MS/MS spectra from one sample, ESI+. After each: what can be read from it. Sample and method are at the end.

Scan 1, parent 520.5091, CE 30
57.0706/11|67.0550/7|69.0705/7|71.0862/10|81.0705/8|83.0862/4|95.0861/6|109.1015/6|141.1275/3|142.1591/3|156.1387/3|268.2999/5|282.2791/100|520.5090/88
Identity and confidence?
The ion is C34H66NO2+.

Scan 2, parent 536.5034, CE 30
55.0549/19 C4H7+|57.0705/22 C4H9+|59.0611/15|67.0548/21 C5H7+|69.0706/30 C5H9+|81.0704/56 C6H9+|83.0861/21 C6H11+|95.0859/59 C7H11+|97.1016/20 C7H13+|109.1016/28 C8H13+|123.1169/18 C9H15+|149.8562/13|156.1387/17 C9H18NO+|161.1320/16|245.2263/38 C18H29+|263.2368/61|280.2635/54|298.2738/28|536.5039/100 C34H66NO3+ (precursor)
What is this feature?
Ion C34H66NO3+, likely [M+H]+ of C34H65NO3; structure open. (p = 0.77).

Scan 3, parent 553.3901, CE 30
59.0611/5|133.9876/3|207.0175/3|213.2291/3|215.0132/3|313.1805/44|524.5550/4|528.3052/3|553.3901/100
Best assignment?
Formula candidates: C35H53O5+ (43% of fragment height).

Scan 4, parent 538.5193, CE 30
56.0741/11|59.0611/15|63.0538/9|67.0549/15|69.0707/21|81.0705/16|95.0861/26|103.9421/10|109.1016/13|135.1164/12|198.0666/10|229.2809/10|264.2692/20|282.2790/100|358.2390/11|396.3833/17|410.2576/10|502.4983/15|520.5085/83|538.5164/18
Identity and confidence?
The ion is C34H68NO3+.

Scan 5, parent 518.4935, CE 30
56.9139/4|57.9402/4|59.0610/5|67.0549/13 C5H7+|69.0705/9 C5H9+|71.0861/5 C5H11+|81.0704/11 C6H9+|93.0705/8 C7H9+|95.0860/9 C7H11+|99.0805/5 C6H11O+|109.1014/12 C8H13+|156.1384/48 C9H18NO+|182.1902/6 C12H24N+|189.7697/4|204.8073/5|262.2531/7 C18H32N+|280.2635/76|305.2559/5|476.9990/4|500.4807/12|518.4931/100 C34H64NO2+ (precursor)
What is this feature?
The ion is C34H64NO2+. (p = 0.99).

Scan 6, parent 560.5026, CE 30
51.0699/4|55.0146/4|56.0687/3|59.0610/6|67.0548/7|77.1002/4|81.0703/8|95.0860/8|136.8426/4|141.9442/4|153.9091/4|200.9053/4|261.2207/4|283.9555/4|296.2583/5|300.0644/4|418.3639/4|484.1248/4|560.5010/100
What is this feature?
The ion is C34H67NNaO3+. Another ion of the same compound would help confirm this.

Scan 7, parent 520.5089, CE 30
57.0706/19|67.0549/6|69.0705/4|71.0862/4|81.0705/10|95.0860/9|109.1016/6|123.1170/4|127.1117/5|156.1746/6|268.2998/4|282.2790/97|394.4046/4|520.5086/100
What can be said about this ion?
The ion is C34H66NO2+.

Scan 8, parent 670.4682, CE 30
57.0707/10 C4H9+|69.0342/5 C4H5O+|69.0705/4|71.0862/10 C5H11+|81.0705/8 C6H9+|83.0497/3|83.0861/4|85.1018/6 C6H13+|91.0547/4|95.0861/10 C7H11+|97.1017/4|107.0859/6 C8H11+|109.1017/5 C8H13+|111.0444/5 C6H7O2+|119.0858/100 C9H11+|129.0547/6 C6H9O3+|135.0804/10 C9H11O+|239.2372/14 C16H31O+|385.2947/33|501.3582/11 C31H49O5+ (loss of C9H15NO2)|519.3680/24|653.4394/7
Identity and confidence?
Ion C40H64NO7+, likely [M+NH4]+ of C40H60O7; structure open. (p = 0.80).

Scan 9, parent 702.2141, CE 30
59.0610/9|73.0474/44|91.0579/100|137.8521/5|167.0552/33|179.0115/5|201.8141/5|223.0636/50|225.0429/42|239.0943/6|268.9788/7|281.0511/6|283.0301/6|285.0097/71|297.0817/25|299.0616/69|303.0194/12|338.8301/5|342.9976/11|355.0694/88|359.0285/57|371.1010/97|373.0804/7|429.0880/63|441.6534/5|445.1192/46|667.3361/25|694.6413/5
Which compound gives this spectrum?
Likely siloxane background ion. (p = 0.95).

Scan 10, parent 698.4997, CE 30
57.0705/12 C4H9+|67.0548/3|69.0341/7 C4H5O+|71.0861/8 C5H11+|81.0704/6 C6H9+|83.0497/6 C5H7O+|83.0863/5 C6H11+|85.1016/9 C6H13+|95.0858/13 C7H11+|97.1017/6 C7H13+|107.0859/6 C8H11+|109.1013/4 C8H13+|111.0443/12 C6H7O2+|111.1168/4|119.0858/100 C9H11+|123.1170/4|129.0546/4 C6H9O3+|135.0803/10 C9H11O+|136.1586/4|203.1163/3|267.2678/7|276.0248/4|413.3264/28|501.3716/4|529.3893/9 C33H53O5+ (loss of C9H15NO2)|547.3989/12|672.6342/4|681.4705/7
What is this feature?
Best ion formula, uncertain: C42H68NO7+. (p = 0.64).
Candidates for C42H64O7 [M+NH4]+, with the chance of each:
- CCCCCCCCCCCCCCCCCC(=O)OCC(O)C1OC(c2ccc(C)c(C)c2)OC2COC(c3ccc(C)c(C)c3)OC21, p=0.33
- not listed, p=0.67

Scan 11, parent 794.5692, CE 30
57.0705/13 C4H9+|60.0814/4 C3H10N+|67.0548/13 C5H7+|69.0704/5 C5H9+|71.0861/11 C5H11+|79.0547/7 C6H7+|81.0705/14 C6H9+|83.0860/6 C6H11+|85.1017/7 C6H13+|86.0970/13 C5H12N+|91.0548/11 C7H7+|93.0704/8 C7H9+|95.0860/12 C7H11+|97.1015/3|105.0701/6 C8H9+|109.1014/5 C8H13+|119.0856/4 C9H11+|125.0001/7 C2H6O4P+|133.1012/5 C10H13+|184.0732/70 C5H15NO4P+|341.3043/3|653.5500/100
Annotation?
The ion is C45H81NO8P+. (p = 0.95).

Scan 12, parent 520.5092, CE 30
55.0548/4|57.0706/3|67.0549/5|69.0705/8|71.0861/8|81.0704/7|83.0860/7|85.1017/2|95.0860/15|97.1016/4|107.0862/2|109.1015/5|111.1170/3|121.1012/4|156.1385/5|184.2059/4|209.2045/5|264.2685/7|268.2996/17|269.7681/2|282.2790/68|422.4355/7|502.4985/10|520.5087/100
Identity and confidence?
The ion is C34H66NO2+.

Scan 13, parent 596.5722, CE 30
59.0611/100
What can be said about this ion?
Formula candidates: C36H74N3O3+ (42% of fragment height). Small ions: 59.0611 C2H7N2+.

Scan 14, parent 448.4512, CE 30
54.0831/2|55.0549/8 C4H7+|57.0705/10 C4H9+|67.0548/13 C5H7+|69.0706/19 C5H9+|71.0860/6 C5H11+|81.0705/15 C6H9+|83.0860/12 C6H11+|85.1016/7 C6H13+|95.0860/22 C7H11+|97.1014/9 C7H13+|102.1142/3|109.1015/15 C8H13+|111.1173/3|123.1168/4 C9H15+|165.9790/3|182.1901/4 C12H24N+|183.1744/4 C12H23O+|193.8111/3|194.1891/3|200.2008/7 C12H26NO+|209.8897/4|210.2210/3|266.2840/77|448.4509/100 C30H58NO+ (precursor)
Annotation?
Best ion formula, uncertain: C30H58NO+. (p = 0.61).

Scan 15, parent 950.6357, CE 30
78.9471/10|83.0497/23 C5H7O+|85.0291/100 C4H5O2+|89.9251/9|107.0496/29 C7H7O+|163.1118/38 C11H15O+|175.1120/27 C12H15O+|179.2218/10|219.1742/48 C15H23O+|221.1176/64 C13H17O3+|263.9394/10|267.1227/12|376.8931/11|415.1764/14 C23H27O7+|432.2567/9|471.2373/31|543.2953/40|599.3565/35|620.0100/10|691.3459/33|709.3577/57|747.4065/32|765.4226/81 C44H61O11+ (loss of C12H27N)|803.4698/27|821.4825/42|878.5325/12|943.8867/10|950.6296/15 C56H88NO11+ (precursor)
Which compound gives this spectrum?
Best ion formula, uncertain: C56H88NO11+. (p = 0.55).
Candidates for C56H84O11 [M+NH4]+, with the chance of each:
- CC(C)(C)c1cc(CCC(=O)OCC(CO)(COC(=O)CCc2cc(C(C)(C)C)c(O)c(C(C)(C)C)c2)COC(=O)C(O)Cc2cc(C(C)(C)C)c(O)c(C(C)(C)C)c2)cc(C(C)(C)C)c1O (in silico), p=0.05
- CC(C)(C)c1cc(CCC(=O)OCC(CO)(COC(=O)CCc2cc(C(C)(C)C)c(O)c(C(C)(C)C)c2)COC(=O)CCc2cc(C(C)(C)C)c(O)c(C(C)(C)CO)c2)cc(C(C)(C)C)c1O (in silico), p=0.04
- CC(C)(C)c1cc(CCC(=O)OCC(CO)(COC(=O)CCc2cc(C(C)(C)C)c(O)c(C(C)(C)C)c2)COC(=O)CCc2cc(C(C)(C)C)c(O)c(C(C)(C)C)c2O)cc(C(C)(C)C)c1O (in silico), p=0.03
- not listed, p=0.88

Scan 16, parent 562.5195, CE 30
55.0550/19 C4H7+|57.0706/10 C4H9+|67.0550/28 C5H7+|69.0705/29 C5H9+|81.0705/39 C6H9+|83.0862/21 C6H11+|93.0703/11 C7H9+|95.0861/40 C7H11+|97.1016/18 C7H13+|100.0760/8 C5H10NO+|105.0703/7 C8H9+|107.0857/11 C8H11+|109.1014/21 C8H13+|114.0916/8 C6H12NO+|121.1014/15 C9H13+|123.1170/17 C9H15+|128.1072/7 C7H14NO+|133.1014/12 C10H13+|135.1168/14 C10H15+|137.1327/10 C10H17+|147.1168/14 C11H15+|151.1484/7 C11H19+|161.1329/7 C12H17+|245.2264/22 C18H29+|263.2365/33|280.2633/39|298.2734/12|562.5195/100 C36H68NO3+ (precursor)
What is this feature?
Best ion formula, uncertain: C36H68NO3+. The call may need more than this one scan. (p = 0.78).

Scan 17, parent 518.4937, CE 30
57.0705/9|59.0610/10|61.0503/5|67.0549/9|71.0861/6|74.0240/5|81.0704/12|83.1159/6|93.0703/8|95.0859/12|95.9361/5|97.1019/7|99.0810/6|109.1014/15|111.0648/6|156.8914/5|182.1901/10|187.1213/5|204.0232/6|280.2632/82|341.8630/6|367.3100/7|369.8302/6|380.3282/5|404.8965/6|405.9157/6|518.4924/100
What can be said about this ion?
Best ion formula, uncertain: C34H64NO2+.

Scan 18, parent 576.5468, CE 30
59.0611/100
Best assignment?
Formula candidates: C36H70N3O2+ (45% of fragment height). Small ions: 59.0611 C2H7N2+.

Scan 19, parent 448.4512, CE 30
55.0550/8 C4H7+|57.0706/9 C4H9+|67.0549/8 C5H7+|69.0705/16 C5H9+|71.0861/4 C5H11+|81.0705/15 C6H9+|83.0861/11 C6H11+|84.9387/2|85.1019/4 C6H13+|95.0860/16 C7H11+|97.1015/9 C7H13+|109.1016/10 C8H13+|111.1170/4 C8H15+|114.1281/2|123.1170/6 C9H15+|149.0236/2|183.1743/5 C12H23O+|196.2060/2|200.2008/7 C12H26NO+|210.2215/6 C14H28N+|266.2841/58|358.1743/2|428.4168/2|448.4510/100 C30H58NO+ (precursor)
Best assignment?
Best ion formula, uncertain: C30H58NO+. (p = 0.61).
